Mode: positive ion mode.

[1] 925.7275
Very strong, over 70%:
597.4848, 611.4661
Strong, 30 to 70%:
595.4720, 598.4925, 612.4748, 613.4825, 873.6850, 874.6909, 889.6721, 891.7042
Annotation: The ion is C57H98NO8+. Class: Glycerolipids. The selected precursor is its M+1 isotope peak. Eluted at 321 s. Energy setting: 20.

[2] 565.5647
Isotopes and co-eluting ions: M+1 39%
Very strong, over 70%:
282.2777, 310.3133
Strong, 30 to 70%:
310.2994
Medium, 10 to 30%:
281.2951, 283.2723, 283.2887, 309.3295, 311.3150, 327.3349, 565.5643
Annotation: Ion formula probably C36H73N2O2+. The call may need more than this one scan. Eluted at 321 s. Energy setting: 20.

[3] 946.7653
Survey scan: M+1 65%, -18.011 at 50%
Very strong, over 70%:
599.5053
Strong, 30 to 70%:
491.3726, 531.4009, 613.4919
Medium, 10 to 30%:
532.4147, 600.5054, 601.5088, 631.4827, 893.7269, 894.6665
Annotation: Ion formula probably C57H104NO9+. Class: Glycerolipids. A better scan would help confirm this. Eluted at 321 s. Energy setting: 20.
Peaks: m/z 893.7269 C57H97O7+ (loss of 2 H2O + NH3); m/z 631.4827 C38H65NO6+•; m/z 601.5088 C38H67NO4+•; m/z 599.5053 C39H67O4+; m/z 532.4147 C33H56O5+•; m/z 491.3726 C30H51O5+

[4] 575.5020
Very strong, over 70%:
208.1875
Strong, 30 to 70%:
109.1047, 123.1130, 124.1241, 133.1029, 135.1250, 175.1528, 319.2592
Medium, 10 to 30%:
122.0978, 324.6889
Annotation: Ion formula probably C37H67O4+. A better scan would help confirm this. Eluted at 321 s. Energy setting: 20.

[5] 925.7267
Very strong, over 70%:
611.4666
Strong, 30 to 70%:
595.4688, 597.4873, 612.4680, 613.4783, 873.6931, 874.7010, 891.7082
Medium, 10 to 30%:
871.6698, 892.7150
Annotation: The ion is C57H98NO8+. The selected precursor is its M+1 isotope peak. Eluted at 322 s. Energy setting: 20.

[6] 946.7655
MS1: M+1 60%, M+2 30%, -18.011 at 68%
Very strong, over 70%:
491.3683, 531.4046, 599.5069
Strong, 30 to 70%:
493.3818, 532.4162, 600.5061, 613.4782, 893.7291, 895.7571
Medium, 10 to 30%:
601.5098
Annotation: Ion formula probably C57H104NO9+. Eluted at 322 s. Energy setting: 20.
Peaks: m/z 893.7291 C53H99NO9+•; m/z 599.5069 C39H67O4+; m/z 531.4046 C33H55O5+; m/z 493.3818 C37H49+; m/z 491.3683 C37H47+

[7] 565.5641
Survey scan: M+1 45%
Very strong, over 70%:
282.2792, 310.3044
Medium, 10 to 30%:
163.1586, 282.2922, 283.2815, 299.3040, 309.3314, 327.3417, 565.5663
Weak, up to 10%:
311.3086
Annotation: The ion is C36H73N2O2+. A better scan would help confirm this. Eluted at 323 s. Energy setting: 20.

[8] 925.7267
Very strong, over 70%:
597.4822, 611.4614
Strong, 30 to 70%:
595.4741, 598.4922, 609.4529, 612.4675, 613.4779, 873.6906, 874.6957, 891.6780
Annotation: The ion is C57H98NO8+. The selected precursor is its M+1 isotope peak. Eluted at 323 s. Energy setting: 20.

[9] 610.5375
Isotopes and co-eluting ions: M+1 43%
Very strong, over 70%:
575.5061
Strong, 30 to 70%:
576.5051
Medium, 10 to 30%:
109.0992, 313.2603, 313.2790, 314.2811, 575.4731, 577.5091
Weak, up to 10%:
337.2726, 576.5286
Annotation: Ion formula probably C37H72NO5+. Eluted at 323 s. Energy setting: 20.
Peaks: m/z 575.5061 C37H67O4+ (loss of H2O + NH3); m/z 337.2726 C21H37O3+

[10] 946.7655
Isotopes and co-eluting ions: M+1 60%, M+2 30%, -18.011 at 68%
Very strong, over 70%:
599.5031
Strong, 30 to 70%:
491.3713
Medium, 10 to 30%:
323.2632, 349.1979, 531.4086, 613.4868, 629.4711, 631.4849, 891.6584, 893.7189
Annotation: Ion formula probably C57H104NO9+. Eluted at 323 s. Energy setting: 20.
Peaks: m/z 893.7189 C57H97O7+ (loss of 2 H2O + NH3); m/z 599.5031 C39H67O4+; m/z 491.3713 C30H51O5+

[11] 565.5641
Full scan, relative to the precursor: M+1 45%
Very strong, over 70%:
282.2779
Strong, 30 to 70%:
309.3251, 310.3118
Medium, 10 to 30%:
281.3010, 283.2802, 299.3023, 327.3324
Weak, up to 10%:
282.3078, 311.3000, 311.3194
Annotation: Ion formula probably C36H73N2O2+. The call may need more than this one scan. Eluted at 323 s. Energy setting: 20.
Peaks: m/z 310.3118 C20H40NO+; m/z 309.3251 C20H41N2+; m/z 282.2779 C18H36NO+
Possible structures for C36H72N2O2 [M+H]+ (probability): N-[2-(hexadecanoylamino)ethyl]octadecanamide, CCCCCCCCCCCCCCCCCC(=O)NCCNC(=O)CCCCCCCCCCCCCCC: 0.11; CCCCCCCCCCCCCCCC(=O)NCCN(CC)C(=O)CCCCCCCCCCCCCCC (in silico): 0.05; not listed: 0.84

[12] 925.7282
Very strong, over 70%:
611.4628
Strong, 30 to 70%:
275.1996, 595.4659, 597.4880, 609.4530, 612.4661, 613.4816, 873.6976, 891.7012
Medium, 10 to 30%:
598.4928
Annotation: The ion is C57H98NO8+. Class: Glycerolipids. The selected precursor is its M+1 isotope peak. Eluted at 324 s. Energy setting: 20.

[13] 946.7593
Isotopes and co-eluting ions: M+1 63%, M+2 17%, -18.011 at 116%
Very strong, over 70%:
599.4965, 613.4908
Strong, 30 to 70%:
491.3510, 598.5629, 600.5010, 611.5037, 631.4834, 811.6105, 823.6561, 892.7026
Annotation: Ion formula probably C57H102NO9+. The selected precursor is its M+2 isotope peak. Eluted at 324 s. Energy setting: 20.

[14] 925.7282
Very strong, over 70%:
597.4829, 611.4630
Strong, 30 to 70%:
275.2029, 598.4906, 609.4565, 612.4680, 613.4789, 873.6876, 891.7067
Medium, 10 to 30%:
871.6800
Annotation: The ion is C57H98NO8+. The selected precursor is its M+1 isotope peak. Eluted at 325 s. Energy setting: 20.

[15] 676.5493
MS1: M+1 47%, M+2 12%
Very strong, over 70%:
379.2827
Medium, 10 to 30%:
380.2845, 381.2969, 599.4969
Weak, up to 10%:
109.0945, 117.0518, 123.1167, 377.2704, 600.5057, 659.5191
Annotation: Ion formula probably C41H74NO6+. Eluted at 326 s. Energy setting: 20.
Peaks: m/z 379.2827 C23H39O4+; m/z 377.2704 C23H37O4+; m/z 123.1167 C9H15+

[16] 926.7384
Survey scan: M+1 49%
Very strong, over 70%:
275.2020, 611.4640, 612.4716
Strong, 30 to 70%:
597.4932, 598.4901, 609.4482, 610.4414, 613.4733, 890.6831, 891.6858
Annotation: Ion formula probably C57H98NO8+. Class: Glycerolipids. The selected precursor is its M+2 isotope peak. Eluted at 326 s. Energy setting: 20.

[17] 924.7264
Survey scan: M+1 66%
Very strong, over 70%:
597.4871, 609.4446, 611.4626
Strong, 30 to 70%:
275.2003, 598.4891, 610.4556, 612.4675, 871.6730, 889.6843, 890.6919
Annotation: The ion is C57H98NO8+. Eluted at 327 s. Energy setting: 20.

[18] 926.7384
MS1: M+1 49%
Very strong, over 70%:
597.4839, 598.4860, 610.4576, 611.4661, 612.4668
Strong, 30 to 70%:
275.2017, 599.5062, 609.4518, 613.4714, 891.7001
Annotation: The ion is C57H100NO8+. Class: Glycerolipids. A better scan would help confirm this. Eluted at 327 s. Energy setting: 20.
Peaks: m/z 611.4661 C39H63O5+; m/z 610.4576 C39H62O5+•; m/z 609.4518 C39H61O5+; m/z 599.5062 C39H67O4+; m/z 598.4860 C38H64NO4+; m/z 275.2017 C18H27O2+

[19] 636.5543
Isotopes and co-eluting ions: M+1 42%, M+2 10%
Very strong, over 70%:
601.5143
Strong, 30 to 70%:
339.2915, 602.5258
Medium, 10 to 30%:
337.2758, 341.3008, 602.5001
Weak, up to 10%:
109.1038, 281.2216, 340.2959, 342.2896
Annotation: The ion is C39H74NO5+. A better scan would help confirm this. Eluted at 327 s. Energy setting: 20.

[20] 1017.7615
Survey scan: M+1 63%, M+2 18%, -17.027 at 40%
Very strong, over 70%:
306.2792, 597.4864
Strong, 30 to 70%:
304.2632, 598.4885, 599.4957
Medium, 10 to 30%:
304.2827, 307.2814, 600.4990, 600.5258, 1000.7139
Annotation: Likely formula C59H102NO9P ([M+NH4]+, ion C59H106N2O9P+). Eluted at 327 s. Energy setting: 20.
Peaks: m/z 306.2792 C20H36NO+; m/z 304.2632 C20H34NO+
Possible structures for C59H102NO9P [M+NH4]+ (probability): CCC=CCC=CCC=CCCCCCCCC(=O)OCC(COP(=O)(O)OCCNC(=O)CCCCCCCC=CCC=CCCCCC)OC(=O)CCCCCCCC=CCC=CCCCCC: 0.23; not listed: 0.77

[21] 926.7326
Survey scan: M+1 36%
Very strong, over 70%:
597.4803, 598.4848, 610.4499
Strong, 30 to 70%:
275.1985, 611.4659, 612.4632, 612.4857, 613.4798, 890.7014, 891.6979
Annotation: The ion is C57H98NO8+. Class: Glycerolipids. The selected precursor is its M+2 isotope peak. Eluted at 328 s. Energy setting: 20.

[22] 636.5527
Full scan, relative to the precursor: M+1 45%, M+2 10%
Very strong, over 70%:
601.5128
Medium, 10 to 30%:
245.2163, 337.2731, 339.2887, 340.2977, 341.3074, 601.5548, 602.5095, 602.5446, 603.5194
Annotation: Ion formula probably C39H74NO5+. A better scan would help confirm this. Eluted at 328 s. Energy setting: 20.

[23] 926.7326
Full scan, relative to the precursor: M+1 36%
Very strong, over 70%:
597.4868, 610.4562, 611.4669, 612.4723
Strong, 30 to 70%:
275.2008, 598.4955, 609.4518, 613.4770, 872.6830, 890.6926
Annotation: The ion is C57H98NO8+. Class: Glycerolipids. The selected precursor is its M+2 isotope peak. Eluted at 329 s. Energy setting: 20.

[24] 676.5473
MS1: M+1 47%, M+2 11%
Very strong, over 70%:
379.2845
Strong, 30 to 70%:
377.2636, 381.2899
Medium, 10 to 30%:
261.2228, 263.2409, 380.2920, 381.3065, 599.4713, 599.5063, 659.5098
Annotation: Ion formula probably C41H74NO6+. A better scan would help confirm this. Eluted at 329 s. Energy setting: 20.
Peaks: m/z 599.5063 C39H67O4+ (loss of C2H7NO2); m/z 381.2899 C22H39NO4+•; m/z 380.2920 C23H40O4+•; m/z 379.2845 C23H39O4+; m/z 261.2228 C18H29O+

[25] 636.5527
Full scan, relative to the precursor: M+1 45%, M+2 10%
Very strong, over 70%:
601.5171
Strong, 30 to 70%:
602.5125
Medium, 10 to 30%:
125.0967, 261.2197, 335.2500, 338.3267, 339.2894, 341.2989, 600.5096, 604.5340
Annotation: Ion formula probably C39H74NO5+. Class: Glycerolipids. Eluted at 329 s. Energy setting: 20.
Peaks: m/z 602.5125 C38H68NO4+ (loss of CH6O); m/z 601.5171 C39H69O4+ (loss of H2O + NH3); m/z 600.5096 C39H68O4+•; m/z 339.2894 C21H39O3+; m/z 261.2197 C18H29O+; m/z 125.0967 C8H13O+

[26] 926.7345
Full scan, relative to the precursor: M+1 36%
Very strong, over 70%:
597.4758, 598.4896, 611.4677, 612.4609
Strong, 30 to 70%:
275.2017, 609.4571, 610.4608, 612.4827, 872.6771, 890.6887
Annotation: The ion is C57H100NO8+. Class: Glycerolipids. A better scan would help confirm this. Eluted at 330 s. Energy setting: 20.
Peaks: m/z 612.4827 C35H66NO7+; m/z 612.4609 C38H62NO5+; m/z 611.4677 C39H63O5+; m/z 610.4608 C39H62O5+•; m/z 609.4571 C35H63NO7+•; m/z 275.2017 C18H27O2+

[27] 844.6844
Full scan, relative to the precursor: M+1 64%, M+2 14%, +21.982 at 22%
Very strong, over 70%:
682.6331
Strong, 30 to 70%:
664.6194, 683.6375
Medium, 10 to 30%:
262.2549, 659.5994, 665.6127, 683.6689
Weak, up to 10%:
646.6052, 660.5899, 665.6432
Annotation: Likely formula C48H93NO10 ([M+H]+, ion C48H94NO10+). A better scan would help confirm this. Eluted at 330 s. Energy setting: 20.
Peaks: m/z 683.6689 C47H87O2+ (loss of CH7NO8); m/z 683.6375 C46H83O3+ (loss of C2H11NO7); m/z 682.6331 C42H84NO5+ (loss of C6H10O5); m/z 665.6432 C43H85O4+ (loss of C5H9NO6); m/z 665.6127 C45H79NO2+•; m/z 664.6194 C46H80O2+•

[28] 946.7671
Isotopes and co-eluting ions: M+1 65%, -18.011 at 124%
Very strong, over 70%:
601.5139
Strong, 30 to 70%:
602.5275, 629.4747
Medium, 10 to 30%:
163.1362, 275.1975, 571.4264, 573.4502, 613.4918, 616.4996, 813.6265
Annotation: Ion formula probably C57H104NO9+. Eluted at 330 s. Energy setting: 20.
Peaks: m/z 629.4747 C39H65O6+; m/z 602.5275 C39H70O4+•; m/z 573.4502 C36H61O5+; m/z 571.4264 C35H57NO5+•; m/z 163.1362 C11H17N+•

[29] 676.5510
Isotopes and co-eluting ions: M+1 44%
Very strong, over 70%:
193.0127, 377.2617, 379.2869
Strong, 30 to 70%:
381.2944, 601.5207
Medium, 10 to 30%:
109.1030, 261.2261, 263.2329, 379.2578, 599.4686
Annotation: Ion formula probably C41H74NO6+. A better scan would help confirm this. Eluted at 331 s. Energy setting: 20.

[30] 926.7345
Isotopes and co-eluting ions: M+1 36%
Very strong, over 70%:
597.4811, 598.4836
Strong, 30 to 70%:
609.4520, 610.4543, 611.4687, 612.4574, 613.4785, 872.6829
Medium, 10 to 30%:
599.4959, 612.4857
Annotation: The ion is C57H100NO8+. A better scan would help confirm this. Eluted at 331 s. Energy setting: 20.

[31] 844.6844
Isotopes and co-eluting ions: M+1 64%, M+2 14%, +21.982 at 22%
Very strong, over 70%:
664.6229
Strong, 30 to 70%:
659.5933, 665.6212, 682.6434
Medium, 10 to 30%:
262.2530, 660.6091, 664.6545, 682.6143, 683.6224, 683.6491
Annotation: Likely the lipid HexCer 42:1;O4 (C48H93NO10, [M+H]+). Eluted at 331 s. Energy setting: 20.
Peaks: m/z 682.6143 C45H80NO3+ (loss of C3H14O7); m/z 665.6212 C46H81O2+ (loss of C2H13NO8); m/z 664.6545 C47H84O+•; m/z 664.6229 C42H82NO4+ (loss of C6H12O6); m/z 660.6091 C43H80O4+•; m/z 262.2530 C18H32N+

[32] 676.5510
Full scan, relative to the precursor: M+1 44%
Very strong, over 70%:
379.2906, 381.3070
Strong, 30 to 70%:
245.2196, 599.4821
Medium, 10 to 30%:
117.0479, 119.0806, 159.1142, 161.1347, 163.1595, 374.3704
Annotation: The ion is C41H74NO6+. A better scan would help confirm this. Much of the strong signal is not assigned to this ion. Eluted at 331 s. Energy setting: 20.

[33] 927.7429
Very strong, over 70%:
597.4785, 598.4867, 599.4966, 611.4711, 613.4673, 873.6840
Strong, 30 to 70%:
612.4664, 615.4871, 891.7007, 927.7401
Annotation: Ion formula probably C56H99N2O8+. A better scan would help confirm this. Eluted at 332 s. Energy setting: 20.
Peaks: m/z 927.7401 C56H99N2O8+ (precursor); m/z 873.6840 C56H91NO6+•; m/z 613.4673 C35H65O8+; m/z 611.4711 C39H63O5+; m/z 599.4966 C34H67N2O6+; m/z 598.4867 C38H64NO4+; m/z 597.4785 C38H63NO4+•

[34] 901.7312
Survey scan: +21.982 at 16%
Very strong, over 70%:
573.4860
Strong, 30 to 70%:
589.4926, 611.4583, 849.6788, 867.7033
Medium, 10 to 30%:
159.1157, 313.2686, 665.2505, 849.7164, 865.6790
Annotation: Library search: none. No formula scored well. Eluted at 332 s. Energy setting: 20.

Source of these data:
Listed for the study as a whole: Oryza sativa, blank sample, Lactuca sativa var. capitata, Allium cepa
MS platform: Waters Xevo G2 Q-Tof
Sample metadata: organism: Glycine max; cultivar: TK780; biomaterial provider: National BioResource Project
Project: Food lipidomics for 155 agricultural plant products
